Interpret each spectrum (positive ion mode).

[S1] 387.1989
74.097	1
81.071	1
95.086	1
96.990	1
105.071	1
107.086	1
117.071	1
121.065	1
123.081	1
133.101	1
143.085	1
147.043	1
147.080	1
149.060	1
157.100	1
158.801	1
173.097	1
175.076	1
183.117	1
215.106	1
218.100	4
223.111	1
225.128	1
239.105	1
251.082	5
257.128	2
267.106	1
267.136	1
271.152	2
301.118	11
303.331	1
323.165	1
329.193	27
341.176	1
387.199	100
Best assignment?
C17H32NaO8+; most likely C17H32O8 as [M+Na]+. No structure assigned. This ion alone may not settle the call. tR 5.3 min.
Peak assignments: 95.086: C7H11+ | 96.990: C2H2NaO3+ | 271.152: C12H24NaO5+ | 329.193: C15H30NaO6+ | 387.199: precursor

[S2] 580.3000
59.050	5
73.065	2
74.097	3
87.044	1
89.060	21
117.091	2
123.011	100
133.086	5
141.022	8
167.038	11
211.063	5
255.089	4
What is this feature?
C23H50NO13S+; most likely C23H46O13S as [M+NH4]+. No structure assigned. tR 5.3 min.
Possible structures for C23H46O13S [M+NH4]+ (probability): 0.16 CC(C)(C)OC(=O)COCCOCCOCCOCCOCCOCCOCCOCCOS(C)(=O)=O (in silico) | 0.84 none of these
Peak assignments: 59.050: C3H7O+ | 89.060: C4H9O2+ | 123.011: C3H7O3S+ | 133.086: C6H13O3+ | 141.022: C3H9O4S+ | 167.038: C5H11O4S+ | 211.063: C7H15O5S+

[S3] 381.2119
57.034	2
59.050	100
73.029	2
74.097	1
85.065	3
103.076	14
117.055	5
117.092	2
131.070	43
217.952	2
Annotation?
C17H33O9+; most likely C17H32O9 as [M+H]+. No structure assigned. This ion alone may not settle the call. tR 5.3 min.
Peak assignments: 59.050: C3H7O+ | 103.076: C5H11O2+ | 117.055: C5H9O3+ | 131.070: C6H11O3+

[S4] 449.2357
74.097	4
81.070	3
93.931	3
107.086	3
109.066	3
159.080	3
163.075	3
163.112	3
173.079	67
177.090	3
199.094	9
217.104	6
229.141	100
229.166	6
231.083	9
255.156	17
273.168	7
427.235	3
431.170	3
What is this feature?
C19H38NaO10+; most likely C19H38O10 as [M+Na]+. No structure assigned. This ion alone may not settle the call. tR 5.3 min.
Peak assignments: 173.079: C6H14NaO4+ | 199.094: C8H16NaO4+ | 217.104: C8H18NaO5+ | 229.141: C10H22NaO4+ | 255.156: C12H24NaO4+ | 273.168: C12H26NaO5+

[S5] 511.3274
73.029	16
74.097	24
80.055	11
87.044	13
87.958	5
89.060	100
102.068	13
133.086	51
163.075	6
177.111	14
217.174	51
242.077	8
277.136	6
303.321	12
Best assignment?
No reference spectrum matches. No formula scored well. By mass alone: 133.086 C6H13O3+, 89.060 C4H9O2+, 87.044 C4H7O2+, 74.097 C4H12N+, 73.029 C3H5O2+. tR 5.4 min.

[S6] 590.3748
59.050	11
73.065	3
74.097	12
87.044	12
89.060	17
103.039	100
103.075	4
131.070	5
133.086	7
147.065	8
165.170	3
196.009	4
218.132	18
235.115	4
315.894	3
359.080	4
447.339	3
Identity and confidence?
Tentatively CCCCOCCOCCOCCOCCOCCOCCOCCOCCOCCOCCOCC(=O)O (C26H52O13, [M+NH4]+). tR 5.4 min.
Possible structures for C26H52O13 [M+NH4]+ (probability): 0.62 CCCCOCCOCCOCCOCCOCCOCCOCCOCCOCCOCCOCC(=O)O | 0.38 none of these
Peak assignments: 59.050: C3H7O+ | 87.044: C4H7O2+ | 89.060: C4H9O2+ | 103.039: C4H7O3+ | 103.075: C5H11O2+ | 131.070: C6H11O3+ | 133.086: C6H13O3+ | 147.065: C6H11O4+ | 196.009: C4H6NO8+

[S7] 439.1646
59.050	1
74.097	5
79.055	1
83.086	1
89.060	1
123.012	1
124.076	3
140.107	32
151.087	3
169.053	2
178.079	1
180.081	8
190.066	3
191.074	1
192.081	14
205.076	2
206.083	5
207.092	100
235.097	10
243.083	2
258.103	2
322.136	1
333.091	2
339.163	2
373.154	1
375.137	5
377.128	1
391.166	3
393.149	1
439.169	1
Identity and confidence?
C22H24ClN6O2+; most likely C22H23ClN6O2 as [M+H]+. No structure assigned. tR 5.4 min.
Possible structures for C22H23ClN6O2 [M+H]+ (probability): 0.18 CC(O)CCc1nc(Cl)c(CO)n1Cc1ccc(-c2ccccc2-c2nn[nH]n2)cc1 | 0.05 CCCC(O)c1nc(Cl)c(CO)n1Cc1ccc(-c2ccccc2-c2nn[nH]n2)cc1 | 0.77 none of these
Peak assignments: 74.097: C4H12N+ | 140.107: C8H14NO+ | 180.081: C13H10N+ | 192.081: C14H10N+ | 207.092: C14H11N2+ | 439.169: precursor

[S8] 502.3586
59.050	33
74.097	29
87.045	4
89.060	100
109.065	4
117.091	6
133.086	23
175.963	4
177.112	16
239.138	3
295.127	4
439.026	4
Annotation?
Tentative composition C23H52NO10+. tR 5.4 min.
Peak assignments: 59.050: C3H7O+ | 87.045: C4H7O2+ | 89.060: C4H9O2+ | 117.091: C6H13O2+ | 133.086: C6H13O3+ | 177.112: C8H17O4+

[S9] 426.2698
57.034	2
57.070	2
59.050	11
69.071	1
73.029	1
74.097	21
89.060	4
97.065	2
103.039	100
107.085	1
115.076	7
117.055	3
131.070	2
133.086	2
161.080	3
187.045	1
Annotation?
Tentative composition C19H40NO9+. tR 5.4 min.
Peak assignments: 59.050: C3H7O+ | 89.060: C4H9O2+ | 103.039: C4H7O3+ | 115.076: C6H11O2+

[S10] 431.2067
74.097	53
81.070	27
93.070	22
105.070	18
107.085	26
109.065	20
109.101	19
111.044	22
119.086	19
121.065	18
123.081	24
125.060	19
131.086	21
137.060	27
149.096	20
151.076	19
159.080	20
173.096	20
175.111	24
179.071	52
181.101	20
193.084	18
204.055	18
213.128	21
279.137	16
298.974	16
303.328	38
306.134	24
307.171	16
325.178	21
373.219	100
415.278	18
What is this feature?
Tentative composition C24H31O7+. tR 5.5 min.
Peak assignments: 81.070: C6H9+ | 93.070: C7H9+ | 105.070: C8H9+ | 107.085: C8H11+ | 109.065: C7H9O+ | 109.101: C8H13+ | 111.044: C6H7O2+ | 119.086: C9H11+ | 121.065: C8H9O+ | 123.081: C8H11O+ | 125.060: C7H9O2+ | 131.086: C10H11+ | 137.060: C8H9O2+ | 149.096: C10H13O+ | 151.076: C9H11O2+ | 159.080: C11H11O+ | 173.096: C12H13O+ | 179.071: C10H11O3+ | 181.101: C14H13+ | 213.128: C15H17O+

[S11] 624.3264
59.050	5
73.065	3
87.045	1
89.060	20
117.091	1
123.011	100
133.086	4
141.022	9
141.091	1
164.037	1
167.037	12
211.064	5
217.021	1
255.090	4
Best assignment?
C25H54NO14S+; most likely C25H50O14S as [M+NH4]+. No structure assigned. tR 5.5 min.
Possible structures for C25H50O14S [M+NH4]+ (probability): 0.15 CC(C)(C)OC(=O)COCCOCCOCCOCCOCCOCCOCCOCCOCCOS(C)(=O)=O (in silico) | 0.85 none of these
Peak assignments: 59.050: C3H7O+ | 89.060: C4H9O2+ | 123.011: C3H7O3S+ | 141.022: C3H9O4S+ | 167.037: C5H11O4S+ | 211.064: C7H15O5S+

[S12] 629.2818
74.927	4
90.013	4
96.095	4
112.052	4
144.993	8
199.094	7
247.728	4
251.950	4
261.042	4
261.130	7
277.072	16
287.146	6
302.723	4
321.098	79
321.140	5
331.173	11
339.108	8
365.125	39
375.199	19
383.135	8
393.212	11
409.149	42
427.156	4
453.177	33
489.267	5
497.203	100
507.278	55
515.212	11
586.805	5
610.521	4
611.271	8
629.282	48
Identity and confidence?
C25H50NaO14S+; most likely C25H50O14S as [M+Na]+. No structure assigned. This ion alone may not settle the call. tR 5.5 min.
Peak assignments: 144.993: C3H6NaO3S+ | 199.094: C8H16NaO4+ | 339.108: C16H19O8+ | 365.125: C13H26NaO8S+ | 375.199: C16H32NaO8+ | 383.135: C13H28NaO9S+ | 393.212: C18H33O9+ | 453.177: C17H34NaO10S+ | 489.267: C22H42NaO10+ | 497.203: C19H38NaO11S+ | 507.278: C22H44NaO11+ | 611.271: C25H48NaO13S+ | 629.282: precursor

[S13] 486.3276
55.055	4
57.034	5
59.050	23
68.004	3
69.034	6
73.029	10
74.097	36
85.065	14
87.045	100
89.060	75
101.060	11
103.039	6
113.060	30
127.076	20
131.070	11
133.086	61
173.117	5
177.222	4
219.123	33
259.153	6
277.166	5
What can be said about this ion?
Tentative composition C22H48NO10+. This spectrum alone may not be enough to confirm it. tR 5.5 min.
Peak assignments: 55.055: C4H7+ | 57.034: C3H5O+ | 59.050: C3H7O+ | 69.034: C4H5O+ | 73.029: C3H5O2+ | 85.065: C5H9O+ | 87.045: C4H7O2+ | 89.060: C4H9O2+ | 101.060: C5H9O2+ | 103.039: C4H7O3+ | 113.060: C6H9O2+ | 127.076: C7H11O2+ | 131.070: C6H11O3+ | 133.086: C6H13O3+ | 173.117: C9H17O3+ | 219.123: C10H19O5+

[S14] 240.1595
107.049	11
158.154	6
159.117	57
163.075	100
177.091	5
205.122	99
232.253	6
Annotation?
Likely 2-Hydroxyibuprofen, CC(C(=O)O)c1ccc(CC(C)(C)O)cc1 (C13H18O3, [M+NH4]+). Class: Phenylpropanoic acids. tR 5.5 min.
Possible structures for C13H18O3 [M+NH4]+ (probability): 0.80 2-Hydroxyibuprofen, CC(C(=O)O)c1ccc(CC(C)(C)O)cc1 | 0.20 none of these
Peak assignments: 107.049: C7H7O+ | 158.154: C9H20NO+ | 159.117: C12H15+ | 163.075: C10H11O2+ (*Cc1ccc(C(C)C(=O)O)cc1) | 177.091: C11H13O2+ | 205.122: C13H17O2+

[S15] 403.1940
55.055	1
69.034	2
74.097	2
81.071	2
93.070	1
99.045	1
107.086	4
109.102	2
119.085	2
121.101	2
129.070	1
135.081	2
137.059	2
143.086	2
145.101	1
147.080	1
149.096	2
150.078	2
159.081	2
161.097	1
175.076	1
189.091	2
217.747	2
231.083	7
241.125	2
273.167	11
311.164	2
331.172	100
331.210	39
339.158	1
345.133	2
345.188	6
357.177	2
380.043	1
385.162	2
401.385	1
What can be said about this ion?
C17H32NaO9+; most likely C17H32O9 as [M+Na]+. No structure assigned. tR 5.5 min.

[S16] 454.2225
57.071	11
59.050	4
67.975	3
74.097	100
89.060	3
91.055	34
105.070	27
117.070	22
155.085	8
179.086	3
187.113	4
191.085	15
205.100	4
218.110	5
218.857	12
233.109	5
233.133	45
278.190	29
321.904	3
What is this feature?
Tentatively C[N+](C)(CCC=C1c2ccccc2CCc2ccccc21)C1OC(C(=O)[O-])C(O)C(O)C1O (C26H31NO6, [M+H]+). tR 5.5 min.
Possible structures for C26H31NO6 [M+H]+ (probability): 0.67 C[N+](C)(CCC=C1c2ccccc2CCc2ccccc21)C1OC(C(=O)[O-])C(O)C(O)C1O | 0.33 none of these
Peak assignments: 57.071: C4H9+ | 59.050: C3H7O+ | 74.097: C4H12N+ | 91.055: C7H7+ | 105.070: C8H9+ | 117.070: C9H9+ | 155.085: C12H11+ | 233.133: C18H17+ | 278.190: C20H24N+

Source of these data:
Source given for the study: environmental samples
Mass spectrometer: Q Exactive HF
Preparation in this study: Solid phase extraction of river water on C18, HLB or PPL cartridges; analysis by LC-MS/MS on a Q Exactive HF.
Run details: extract: PPL solid phase extraction; material: river water dissolved organic matter
Project: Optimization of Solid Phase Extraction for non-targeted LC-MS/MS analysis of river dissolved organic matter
